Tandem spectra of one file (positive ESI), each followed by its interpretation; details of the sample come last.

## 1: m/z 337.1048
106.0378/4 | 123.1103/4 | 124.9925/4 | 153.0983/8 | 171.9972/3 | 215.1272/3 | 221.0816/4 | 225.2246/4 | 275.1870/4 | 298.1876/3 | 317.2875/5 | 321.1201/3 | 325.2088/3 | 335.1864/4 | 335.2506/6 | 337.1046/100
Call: Composition C18H18NaO5+; not identified further. This ion alone may not settle the call. Retention time: 6.9 min.

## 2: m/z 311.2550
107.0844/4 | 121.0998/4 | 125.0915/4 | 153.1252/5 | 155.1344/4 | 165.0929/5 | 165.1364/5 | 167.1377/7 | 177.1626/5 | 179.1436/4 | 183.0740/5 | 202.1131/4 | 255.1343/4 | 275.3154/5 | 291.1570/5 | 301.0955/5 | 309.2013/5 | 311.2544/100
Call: Tentative composition C19H35O3+. This scan alone may not settle the call. Retention time: 7.0 min.

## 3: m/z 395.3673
105.0676/2 = C8H9+ | 117.0690/3 = C9H9+ | 131.0843/3 = C10H11+ | 133.0997/6 = C10H13+ | 145.0999/8 = C11H13+ | 147.1154/5 = C11H15+ | 159.1151/6 = C12H15+ | 173.1307/3 = C13H17+ | 187.1457/3 = C14H19+ | 195.1212/14 | 201.1619/3 = C15H21+ | 213.1609/3 = C16H21+ | 241.1938/2 = C18H25+ | 255.2090/4 = C19H27+ | 275.2712/4 = C20H35+ | 377.3256/11 | 378.3274/5 | 395.3659/100 = precursor
Call: Tentative composition C29H47+. This scan alone may not settle the call. Estimated probability 0.78. Retention time: 7.1 min.
Possible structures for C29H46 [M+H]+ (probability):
  CCC(C=CC(C)C1CCC2C3CC=C4C=CCCC4(C)C3CCC12C)C(C)C 0.07
  CCC(C=CC(C)C1CCC2C3CC=C4CC=CCC4(C)C3CCC12C)C(C)C 0.07
  C=CC(C=CC(C)C1CCC2C3CC=C4CCCCC4(C)C3CCC12C)C(C)C 0.05
  CC=C(CCC(C)C1CCC2C3CC=C4C=CCCC4(C)C3CCC12C)C(C)C 0.05
  not listed 0.76

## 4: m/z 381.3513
95.0840/6 = C7H11+ | 125.1318/6 = C9H17+ | 131.0848/5 = C10H11+ | 133.1009/13 = C10H13+ | 134.1067/5 | 145.0993/14 = C11H13+ | 147.1111/6 | 157.1004/5 = C12H13+ | 159.1147/12 = C12H15+ | 161.1320/7 = C12H17+ | 195.1208/5 | 196.1250/6 | 227.1777/5 = C17H23+ | 241.1931/5 = C18H25+ | 255.2040/5 | 261.2585/9 = C19H33+ | 283.2390/6 = C21H31+ (C7H14 lost) | 381.3492/100 = precursor
Call: Tentative composition C28H45+. Estimated probability 0.60. Retention time: 6.9 min.
Possible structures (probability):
  C=C(CCC(C)C1CCC2C3CC=C4C=CCCC4(C)C3CCC12C)C(C)C as [M+H]+ 0.12
  7beta-Methoxycholesterol, COC1C=C2CC(O)CCC2(C)C2CCC3(C)C(C(C)CCCC(C)C)CCC3C12 as [M+H-2H2O]+ 0.05
  CC(C)C(C)C=CC(C)C1CCC2C3=CCC4CC=CCC4(C)C3CCC21C as [M+H]+ 0.05
  CC(C)C(C)CCC(C)C1CCC2C3C=CC4=CC=CCC4(C)C3CCC12C as [M+H]+ 0.04
  not listed 0.74

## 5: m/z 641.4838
133.0844/50 = C6H13O3+ | 177.1098/45 = C8H17O4+ | 183.2068/14 | 221.1381/25 = C10H21O5+ | 227.2316/16 | 265.1622/27 = C12H25O6+ | 271.2610/17 = C17H35O2+ | 309.1895/15 = C14H29O7+ | 315.2873/29 = C19H39O3+ | 325.1969/56 | 326.2027/15 | 337.1042/56 | 338.1057/14 | 353.2142/11 = C16H33O8+ | 453.3339/15 | 459.2776/40 = C20H43O11+ | 623.4325/17 | 641.4814/100 = precursor
Call: C33H69O11+; most likely C33H68O11 as [M+H]+. No structure assigned. Class: Organooxygen compounds. Estimated probability 0.92. Retention time: 6.7 min.
Possible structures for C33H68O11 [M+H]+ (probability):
  C13-Alcohol-10-ethoxylate, CCCCCCCCCCCCCOCCOCCOCCOCCOCCOCCOCCOCCOCCOCCO 0.23
  CC(C)CCCCCCCCCCOCCOCCOCCOCCOCCOCCOCCOCCOCCOCCO 0.07
  not listed 0.70

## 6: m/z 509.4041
127.1479/9 = C9H19+ | 131.0682/11 = C6H11O3+ | 133.0851/86 | 151.0935/8 | 177.1109/64 | 179.1172/13 | 183.2089/29 = C13H27+ | 202.0637/9 | 221.1371/26 | 223.2003/8 | 239.1464/21 = C10H23O6+ | 265.1642/12 = C12H25O6+ | 283.1718/16 = C12H27O7+ | 315.2903/17 = C19H39O3+ | 327.1998/100 = C14H31O8+ | 328.2030/35 | 444.3074/9 | 509.4033/91 = precursor
Call: C27H57O8+; most likely C27H56O8 as [M+H]+. No structure assigned. This scan alone may not settle the call. Estimated probability 0.82. Retention time: 6.9 min.
Possible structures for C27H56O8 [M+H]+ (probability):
  CCCCCCCCCCCCCOCCOCCOCCOCCOCCOCCOCCO 0.22
  CC(C)CCCCCCCCCCOCCOCCOCCOCCOCCOCCOCCO 0.09
  not listed 0.69

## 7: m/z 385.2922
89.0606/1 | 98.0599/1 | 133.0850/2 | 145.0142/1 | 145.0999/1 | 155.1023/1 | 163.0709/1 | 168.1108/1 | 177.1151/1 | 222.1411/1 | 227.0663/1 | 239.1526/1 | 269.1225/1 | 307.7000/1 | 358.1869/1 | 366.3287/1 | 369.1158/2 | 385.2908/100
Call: Tentative composition C20H42NaO5+. This ion alone may not settle the call. Retention time: 6.7 min.

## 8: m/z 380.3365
101.0632/4 | 133.0850/31 | 134.0886/8 | 151.0941/7 = C6H15O4+ | 169.1903/6 | 177.1105/10 | 195.1203/60 = C8H19O5+ | 196.1221/7 | 197.1267/4 | 198.1376/4 | 213.2216/10 | 257.2424/7 | 301.2764/6 | 315.2896/4 = C19H39O3+ (CH7NO2 lost) | 319.2879/5 | 363.3081/100 = C20H43O5+ (NH3 lost) | 364.3112/27 | 378.3258/10
Call: [M+NH4]+ of C20H42O5; probably 3,6,9,12-Tetraoxatetracosan-1-ol, CCCCCCCCCCCCOCCOCCOCCOCCO or a near isomer. Estimated probability 0.83. Retention time: 6.7 min.
Possible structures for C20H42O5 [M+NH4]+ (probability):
  3,6,9,12-Tetraoxatetracosan-1-ol, CCCCCCCCCCCCOCCOCCOCCOCCO 0.83
  not listed 0.17

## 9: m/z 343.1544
105.0322/59 = C7H5O+ | 106.0363/14 | 113.0239/5 = C5H5O3+ | 129.0615/4 | 143.1093/4 | 155.1146/5 | 163.0741/100 = C10H11O2+ | 164.0757/18 | 181.1236/5 | 181.1584/5 | 184.8997/5 | 193.1183/4 | 211.0610/4 = C10H11O5+ | 235.1722/4 | 292.1485/5 | 307.2587/6 | 327.2467/5 | 341.2581/5
Call: [M+H]+ of C20H22O5; probably Di(propylene glycol) dibenzoate, CC(COCC(C)OC(=O)c1ccccc1)OC(=O)c1ccccc1 or a near isomer. Class: Benzene and substituted derivatives. Estimated probability 0.80. Retention time: 7.0 min.
Possible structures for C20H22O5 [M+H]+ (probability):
  Di(propylene glycol) dibenzoate, CC(COCC(C)OC(=O)c1ccccc1)OC(=O)c1ccccc1 0.30
  2-(2-benzoyloxypropoxy)propyl benzoate, CC(COC(=O)c1ccccc1)OCC(C)OC(=O)c1ccccc1 0.11
  3-(3-benzoyloxypropoxy)propyl benzoate, O=C(OCCCOCCCOC(=O)c1ccccc1)c1ccccc1 0.10
  2-(1-benzoyloxypropan-2-yloxy)propyl benzoate, CC(COC(=O)c1ccccc1)OC(C)COC(=O)c1ccccc1 0.09
  not listed 0.40

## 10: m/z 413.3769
105.0692/12 = C8H9+ | 133.0987/11 = C10H13+ | 159.1176/10 = C12H15+ | 173.1337/11 | 177.0898/22 | 187.1488/9 = C14H19+ | 213.1625/14 = C16H21+ | 214.1631/14 | 218.1559/9 | 227.1772/9 = C17H23+ | 255.2098/9 = C19H27+ | 273.2181/15 = C19H29O+ | 395.3663/100 = C29H47+ (H2O lost) | 396.3157/10 | 396.3718/26 | 397.3714/12 | 411.2320/12 | 413.3767/74 = precursor
Call: Tentative composition C29H49O+. Estimated probability 0.86. Retention time: 6.9 min.

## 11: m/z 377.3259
105.0312/10 | 106.0331/4 | 107.0676/7 | 113.1302/5 = C8H17+ | 117.0928/4 | 127.1458/7 = C9H19+ | 128.1536/3 | 133.0843/33 | 151.0952/6 = C6H15O4+ | 159.1168/3 | 177.0899/23 | 177.1096/12 | 195.1214/100 = C8H19O5+ | 196.1242/11 | 230.1523/5 | 255.1534/4 | 255.1884/5 | 377.3219/14 = precursor
Call: [M+H]+ of C21H44O5; a weak lead is 2-[2-[2-(2-tridecoxyethoxy)ethoxy]ethoxy]ethanol, CCCCCCCCCCCCCOCCOCCOCCOCCO or something close to it. Estimated probability 0.52. Retention time: 6.8 min.
Possible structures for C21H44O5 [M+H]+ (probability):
  2-[2-[2-(2-tridecoxyethoxy)ethoxy]ethoxy]ethanol, CCCCCCCCCCCCCOCCOCCOCCOCCO 0.52
  not listed 0.48

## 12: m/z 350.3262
107.0694/3 | 113.1318/5 = C8H17+ | 114.1351/2 | 127.1445/4 | 133.0849/12 | 151.0955/100 = C6H15O4+ | 152.0983/9 | 165.0955/2 | 271.2605/3 | 275.1967/2 | 331.2602/3 | 333.2978/33 = C19H41O4+ (NH3 lost) | 334.3006/6 | 335.3095/3
Call: [M+NH4]+ of C19H40O4; a weak lead is 2-[2-(2-tridecoxyethoxy)ethoxy]ethanol, CCCCCCCCCCCCCOCCOCCOCCO or something close to it. Estimated probability 0.51. Retention time: 6.9 min.
Possible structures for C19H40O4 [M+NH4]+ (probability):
  2-[2-(2-tridecoxyethoxy)ethoxy]ethanol, CCCCCCCCCCCCCOCCOCCOCCO 0.22
  not listed 0.78

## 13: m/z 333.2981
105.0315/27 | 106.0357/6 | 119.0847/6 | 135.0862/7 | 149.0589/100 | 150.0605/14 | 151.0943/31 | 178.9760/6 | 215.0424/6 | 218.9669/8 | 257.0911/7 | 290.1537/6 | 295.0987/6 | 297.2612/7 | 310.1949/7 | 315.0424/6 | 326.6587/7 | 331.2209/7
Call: Composition C19H41O4+; not identified further. This scan alone may not settle the call. Retention time: 7.0 min.

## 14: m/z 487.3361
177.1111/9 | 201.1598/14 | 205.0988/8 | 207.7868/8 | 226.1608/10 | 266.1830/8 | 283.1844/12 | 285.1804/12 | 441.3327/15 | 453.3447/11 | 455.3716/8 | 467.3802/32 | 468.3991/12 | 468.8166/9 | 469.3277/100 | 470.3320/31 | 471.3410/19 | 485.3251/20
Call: Tentative composition C30H47O5+. This scan alone may not settle the call. Retention time: 7.0 min.

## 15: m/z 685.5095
113.1327/11 = C8H17+ | 131.0700/11 = C6H11O3+ | 133.0846/61 = C6H13O3+ | 177.1098/44 = C8H17O4+ | 183.2072/20 | 221.1358/29 = C10H21O5+ | 223.1504/12 = C10H23O5+ | 227.2378/12 = C15H31O+ | 265.1636/16 = C12H25O6+ | 271.2610/15 = C17H35O2+ | 309.1915/20 = C14H29O7+ | 315.2885/28 = C19H39O3+ | 316.2905/12 | 353.2136/11 = C16H33O8+ | 381.2561/11 | 503.3064/25 = C22H47O12+ | 504.3057/16 | 685.5075/100 = precursor
Call: Tentative composition C35H73O12+. Estimated probability 0.54. Retention time: 6.7 min.
Possible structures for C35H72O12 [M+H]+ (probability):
  CCCCCCCCCCCCCOCCOCCOCCOCCOCCOCCOCCOCCOCCOCCOCCO 0.41
  not listed 0.59

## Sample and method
Species: Homo sapiens
MS platform: maXis
Study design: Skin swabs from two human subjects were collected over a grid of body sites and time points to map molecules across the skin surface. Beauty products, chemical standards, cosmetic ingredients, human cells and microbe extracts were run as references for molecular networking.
This injection: material: skin swab
Dataset: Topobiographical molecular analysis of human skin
